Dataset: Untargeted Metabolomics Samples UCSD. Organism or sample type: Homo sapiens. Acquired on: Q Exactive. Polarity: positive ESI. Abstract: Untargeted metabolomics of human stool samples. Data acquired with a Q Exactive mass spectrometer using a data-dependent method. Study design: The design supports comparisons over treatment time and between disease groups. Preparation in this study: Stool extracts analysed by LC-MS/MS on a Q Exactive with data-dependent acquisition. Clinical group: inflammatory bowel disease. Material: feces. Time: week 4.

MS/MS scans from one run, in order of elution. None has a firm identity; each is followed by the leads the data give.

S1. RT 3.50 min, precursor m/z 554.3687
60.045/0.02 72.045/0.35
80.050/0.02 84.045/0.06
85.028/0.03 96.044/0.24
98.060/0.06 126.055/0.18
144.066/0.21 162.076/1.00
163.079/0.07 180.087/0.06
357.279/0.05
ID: C30H52NO8+; most likely C30H51NO8 as [M+H]+. No structure assigned.
Peak formulas, by exact mass: 72.045 = C3H6NO+ | 84.045 = C4H6NO+ | 96.044 = C5H6NO+ | 98.060 = C5H8NO+ | 126.055 = C6H8NO2+ | 144.066 = C6H10NO3+ | 162.076 = C6H12NO4+ | 180.087 = C6H14NO5+ | 357.279 = C24H37O2+

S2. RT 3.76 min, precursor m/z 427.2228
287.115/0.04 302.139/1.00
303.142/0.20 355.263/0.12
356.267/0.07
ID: Candidate ion formulas, none certain: C24H31N2O5+ (65% of fragment height). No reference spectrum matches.

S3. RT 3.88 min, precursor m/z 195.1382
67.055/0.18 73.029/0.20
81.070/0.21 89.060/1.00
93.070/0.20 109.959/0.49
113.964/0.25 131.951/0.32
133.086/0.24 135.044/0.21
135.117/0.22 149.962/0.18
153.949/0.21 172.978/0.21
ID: C12H19O2+; most likely C12H18O2 as [M+H]+. No structure assigned.
